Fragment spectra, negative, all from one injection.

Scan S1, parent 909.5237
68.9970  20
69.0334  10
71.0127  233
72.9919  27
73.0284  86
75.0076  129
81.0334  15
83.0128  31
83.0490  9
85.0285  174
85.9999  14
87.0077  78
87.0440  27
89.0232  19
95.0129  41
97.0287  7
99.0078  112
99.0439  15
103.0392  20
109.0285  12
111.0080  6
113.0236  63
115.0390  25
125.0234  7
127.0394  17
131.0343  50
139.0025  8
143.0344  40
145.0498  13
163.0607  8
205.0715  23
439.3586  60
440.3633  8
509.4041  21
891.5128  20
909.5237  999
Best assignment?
Ion C48H77O16-, likely [M-H]- of C48H78O16; structure open. Energy setting: 27.5.

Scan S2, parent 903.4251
71.0127  328
72.9920  30
73.0283  48
83.0128  60
85.0285  95
87.0076  21
89.0234  255
95.0129  30
96.9589  27
99.0079  27
101.0235  206
109.0286  18
113.0236  156 "C5H5O3-"
119.0342  80 "C4H7O4-"
125.0237  129 "C6H5O3-"
137.0238  25
143.0343  22
151.0032  22
152.0110  20
161.0240  34
161.0450  57 "C6H9O5-"
167.0345  20
179.0568  27
189.1283  122 "C13H17O-"
207.1385  29
285.0412  109 "C15H9O6-"
287.0575  28
300.0282  33
315.0482  63
387.2033  189 "C19H31O8-"
388.2067  17
455.1933  999 "C22H31O10-"
456.1966  98
517.0989  25
843.4031  111 "C41H63O18- loss of C2H4O2"
844.4078  28
Which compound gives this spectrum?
[M+HCOO]- of C42H66O18; a weak lead is Thevetin B, COC1C(O)C(OC2CCC3(C)C(CCC4C3CCC3(C)C(C5=CC(=O)OC5)CCC43O)C2)OC(C)C1OC1OC(COC2OC(CO)C(O)C(O)C2O)C(O)C(O)C1O or something close to it. Estimated probability 0.58. Energy setting: 27.5.
Possible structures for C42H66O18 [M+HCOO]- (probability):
  14% Thevetin B, COC1C(O)C(OC2CCC3(C)C(CCC4C3CCC3(C)C(C5=CC(=O)OC5)CCC43O)C2)OC(C)C1OC1OC(COC2OC(CO)C(O)C(O)C2O)C(O)C(O)C1O
  4% Cerberoside, COC1C(O)C(C)OC(OC2CCC3(C)C(CCC4C3CCC3(C)C(C5=CC(=O)OC5)CCC43O)C2)C1OC1OC(COC2OC(CO)C(O)C(O)C2O)C(O)C(O)C1O
  82% other

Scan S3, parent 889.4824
71.0126  174
72.9920  18
73.0284  35
83.0127  23
85.0284  39
87.0077  44
89.0234  147
95.0125  18
97.0280  24
101.0235  121
113.0236  72 "C5H5O3-"
119.0342  33
125.0235  59
127.1123  28
143.0337  17
161.0448  40 "C6H9O5-"
171.1022  999 "C9H15O3-"
172.1057  31
179.0555  31
217.0707  15
221.0654  14
235.0827  54 "C9H15O7-"
277.2178  579 "C18H29O2-"
278.2220  49
287.0785  16
305.0890  22
379.1257  163 "C15H23O11-"
397.1362  419 "C15H25O12-"
398.1415  17
415.1467  62 "C15H27O13-"
506.6570  12
551.2324  50
569.2476  58 "C24H41O15-"
574.1727  12
657.3463  19
675.3597  19
What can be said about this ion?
Ion formula probably C44H73O18-. Estimated probability 0.64. Energy setting: 27.5.

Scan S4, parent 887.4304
61.9872  314
71.0127  799
72.9919  63
73.0283  128
83.0128  113
85.0284  288
87.0077  52
89.0234  584
95.0129  80
96.9592  61
97.0285  31
99.0078  68
101.0234  460
113.0236  357 "C5H5O3-"
119.0342  185 "C4H7O4-"
119.0491  34
125.0237  110 "C6H5O3-"
131.0341  25
143.0342  47 "C6H7O4-"
152.0110  27
159.0290  27
161.0450  179 "C6H9O5-"
165.0549  31
179.0559  139 "C6H11O6-"
189.1283  140 "C13H17O-"
207.1386  25
269.0462  41 "C15H9O5-"
271.0618  22
371.2081  48 "C19H31O7-"
387.2027  212 "C19H31O8-"
439.1981  986 "C22H31O9-"
440.2015  86
455.1931  999 "C22H31O10-"
456.1975  92
827.4093  240 "C41H63O17- loss of C2H4O2"
828.4147  49
Identity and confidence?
Ion formula probably C43H67O19-. Estimated probability 0.84. Energy setting: 27.5.

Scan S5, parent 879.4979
69.0334  10
71.0127  110
71.0490  29
72.9920  11
73.0284  19
83.0126  16
85.0285  24
87.0077  17
89.0234  79
97.0285  34
97.0648  27
99.0078  139
101.0235  72
109.0648  12
113.0236  34 "C5H5O3-"
119.0339  20
123.0807  18 "C8H11O-"
125.0236  16 "C6H5O3-"
125.0965  74 "C8H13O-"
142.0265  14
163.1123  87 "C11H15O-"
171.1026  9
181.1231  109 "C11H17O2-"
199.1338  53 "C11H19O3-"
207.1026  197 "C12H15O3-"
208.1061  9
221.0665  16 "C8H13O7-"
225.1133  231 "C12H17O4-"
226.1163  17
235.0823  12 "C9H15O7-"
243.1241  121 "C12H19O5-"
255.2333  295 "C16H31O2-"
256.2367  23
397.1358  22 "C15H25O12-"
641.2675  9
879.4979  999 "C43H75O18- precursor"
What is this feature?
Ion C43H75O18-, likely [M-H]- of C43H76O18; structure open. Estimated probability 0.89. Energy setting: 27.5.

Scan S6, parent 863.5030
71.0127  189
72.9919  12
73.0284  29
81.0334  21
83.0128  21
83.0492  53
85.0284  41
87.0078  41
89.0234  123
95.0127  13
97.0284  28
101.0234  129
113.0236  70 "C5H5O3-"
119.0342  34
125.0237  54 "C6H5O3-"
141.0164  21
143.0343  25
161.0451  32
163.1125  42 "C11H15O-"
165.1276  27
179.0560  31
209.1182  999 "C12H17O3-"
210.1214  56
221.0667  15
227.1288  122 "C12H19O4-"
235.0826  57 "C9H15O7-"
255.2334  548 "C16H31O2-"
256.2365  38
287.0787  18
305.0885  22
323.0983  14
379.1255  85 "C15H23O11-"
397.1360  429 "C15H25O12-"
398.1392  29
415.1472  94 "C15H27O13-"
653.3843  17
What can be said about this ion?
Ion formula probably C43H75O17-. Estimated probability 0.62. Energy setting: 27.5.

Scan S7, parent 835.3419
59.0126  999
61.9872  18
71.0128  11
135.0443  15
163.0395  242 "C9H7O3-"
164.0471  21
178.0631  323 "C8H8N3O2-"
179.0708  111 "C10H11O3-"
193.0867  650 "C11H13O3-"
194.0590  13
194.0899  29
209.0817  87 "C11H13O4-"
403.1769  224
404.1798  22
419.1724  24
613.2664  112
614.2708  16
Best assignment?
Ion formula probably C42H51N4O14-. Estimated probability 0.51. Energy setting: 27.5.

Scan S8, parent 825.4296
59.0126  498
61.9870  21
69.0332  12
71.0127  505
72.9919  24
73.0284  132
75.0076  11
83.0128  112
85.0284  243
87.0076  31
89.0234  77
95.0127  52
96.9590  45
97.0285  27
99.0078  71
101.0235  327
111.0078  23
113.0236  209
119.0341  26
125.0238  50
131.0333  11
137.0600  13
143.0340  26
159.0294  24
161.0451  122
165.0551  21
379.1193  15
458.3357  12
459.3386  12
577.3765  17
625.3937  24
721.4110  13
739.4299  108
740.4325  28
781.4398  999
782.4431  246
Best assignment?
Ion C42H65O16-, likely [M-H]- of C42H66O16; structure open. Energy setting: 27.5.

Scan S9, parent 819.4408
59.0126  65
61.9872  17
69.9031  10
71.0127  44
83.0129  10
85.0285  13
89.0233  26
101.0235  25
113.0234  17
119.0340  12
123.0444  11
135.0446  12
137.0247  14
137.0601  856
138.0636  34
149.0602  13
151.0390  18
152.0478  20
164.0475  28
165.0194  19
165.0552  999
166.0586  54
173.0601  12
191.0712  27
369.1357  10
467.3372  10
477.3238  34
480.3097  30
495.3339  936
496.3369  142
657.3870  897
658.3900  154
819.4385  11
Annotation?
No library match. No formula scored well. Precursor loses C6H10O5 to 657.3870, C12H20O10 to 495.3339. Energy setting: 27.5.

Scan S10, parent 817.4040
63.0227  26
65.0021  213
68.9970  10
83.0127  77
93.0334  55
107.0129  300
117.0336  18
119.0494  377 "C8H7O-"
120.0526  17
125.0238  63 "C6H5O3-"
143.0495  13
145.0290  73 "C9H5O2-"
151.0031  999
152.0062  27
165.0191  41 "C8H5O4-"
169.0135  35
175.0034  21
177.0188  87 "C9H5O4-"
185.0602  23
187.0396  33
193.0139  14
227.0715  19
255.2325  21
271.0620  363 "C15H11O5-"
272.0644  23
279.2336  14
691.0527  10
697.3481  89
698.3524  20
817.4031  640 "C43H61O15- precursor"
What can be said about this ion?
Ion C43H61O15-, likely [M-H]- of C43H62O15; structure open. Estimated probability 0.75. Energy setting: 27.5.
Possible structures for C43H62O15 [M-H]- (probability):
  43% CCCCCCCCCCCCCCCC(=O)OCC1OC(Oc2cc(O)c3c(c2)OC(c2ccc(O)cc2)CC3=O)C(OC2OC(C)C(O)C(O)C2O)C(O)C1O
  57% other

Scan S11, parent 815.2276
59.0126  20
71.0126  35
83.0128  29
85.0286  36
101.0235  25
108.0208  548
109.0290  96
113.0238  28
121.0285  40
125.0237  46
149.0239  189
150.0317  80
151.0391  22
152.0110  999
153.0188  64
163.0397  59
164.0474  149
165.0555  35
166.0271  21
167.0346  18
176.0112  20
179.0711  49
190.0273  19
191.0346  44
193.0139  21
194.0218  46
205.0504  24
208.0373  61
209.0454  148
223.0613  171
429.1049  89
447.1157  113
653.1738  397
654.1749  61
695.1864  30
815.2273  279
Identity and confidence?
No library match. No formula scored well. Precursor loses C6H10O5 to 653.1738. Small ions: 108.0208 C4H2N3O-. Energy setting: 27.5.

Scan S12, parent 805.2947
59.0126  69
61.9871  47
71.0127  48
108.0208  62
109.0286  75 "C6H5O2-"
125.0237  78 "C6H5O3-"
137.0237  254 "C7H5O3-"
151.0031  152
151.0394  61 "C8H7O3-"
152.0109  97
152.0470  39
165.0188  999 "C8H5O4-"
165.0553  60 "C9H9O3-"
166.0267  383 "C8H6O4-•"
167.0343  48 "C8H7O4-"
179.0347  212 "C9H7O4-"
180.0424  634 "C9H8O4-•"
181.0503  461 "C9H9O4-"
194.0580  52
195.0661  849 "C10H11O4-"
196.0697  38
205.0504  68 "C11H9O4-"
210.0532  148 "C10H10O5-•"
220.0740  46
225.0769  679 "C11H13O5-"
226.0808  42
283.0624  38
387.1012  58
387.1527  60
402.1328  49
417.1562  532 "C22H25O8-"
418.1605  66
595.2197  539 "C32H35O11-"
596.2229  81
643.2410  364 "C33H39O13-"
644.2431  60
Annotation?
[M-H]- of C39H50O18; a weak lead is COc1cc(C(O)C(CO)Oc2c(OC)cc(C3OCC4C(c5cc(OC)c(OC6OC(CO)C(O)C(O)C6O)c(OC)c5)OCC34)cc2OC)cc(OC)c1O or something close to it. Estimated probability 0.52. Energy setting: 27.5.

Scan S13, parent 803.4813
57.0334  34
59.0126  230
61.9871  63
71.0127  416
73.0283  118
83.0127  69
85.0284  195
87.0077  38
89.0234  92
95.0129  38
96.9590  39
99.0077  60
101.0235  256
113.0235  180 "C5H5O3-"
119.0343  29
119.0496  36
125.0237  42 "C6H5O3-"
135.0443  24
137.0601  599 "C8H9O2-"
149.0602  150 "C9H9O2-"
151.0032  28
161.0451  70 "C6H9O5-"
164.0473  25
165.0552  722 "C9H9O3-"
166.0588  37
269.0474  30
377.1041  26
464.3119  31
479.3394  713 "C28H47O6-"
480.3420  118
581.4077  25
599.1771  31
641.3920  616 "C34H57O11-"
642.3961  136
743.4605  999 "C39H67O13- loss of C2H4O2"
744.4643  199
What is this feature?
Ion formula probably C41H71O15-. Estimated probability 0.59. Energy setting: 27.5.

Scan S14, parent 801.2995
59.0127  24
61.9872  37
96.9592  31
108.0208  23
109.0287  27
121.0288  31
125.0238  29
136.0159  529 "C7H4O3-•"
137.0243  84 "C7H5O3-"
151.0033  105
151.0395  703 "C8H7O3-"
152.0115  22
152.0433  29
166.0267  376 "C8H6O4-•"
167.0340  36
175.0395  29
177.0190  27
181.0503  538 "C9H9O4-"
182.0535  24
190.0634  22
191.0344  27
205.0511  29
206.0587  31
221.0819  73 "C12H13O4-"
329.1033  30
342.1112  73
357.0974  144 "C19H17O7-"
357.1354  318 "C20H21O6-"
358.1387  34
369.1344  26
372.1218  135 "C20H20O7-•"
387.1458  999 "C21H23O7-"
388.1492  105
567.2242  106 "C31H35O10-"
597.2356  524 "C32H37O11-"
598.2395  88
What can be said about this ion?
Ion formula probably C40H49O17-. Estimated probability 0.56. Energy setting: 27.5.

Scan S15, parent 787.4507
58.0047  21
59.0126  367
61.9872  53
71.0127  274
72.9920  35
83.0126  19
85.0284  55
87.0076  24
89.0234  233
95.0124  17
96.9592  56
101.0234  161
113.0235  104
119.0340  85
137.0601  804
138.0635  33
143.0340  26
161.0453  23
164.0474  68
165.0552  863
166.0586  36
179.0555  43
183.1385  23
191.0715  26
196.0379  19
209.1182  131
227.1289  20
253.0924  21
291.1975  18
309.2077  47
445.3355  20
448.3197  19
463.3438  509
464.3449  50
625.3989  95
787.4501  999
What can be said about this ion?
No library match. No formula scored well. Precursor loses C6H10O5 to 625.3989, C12H20O10 to 463.3438. Energy setting: 27.5.

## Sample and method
Species named by the depositors: Ormosia hosiei
Instrument: Q Exactive
Study: Reference metabolome of Ormosia hosiei, several tissues, redundant spectra removed
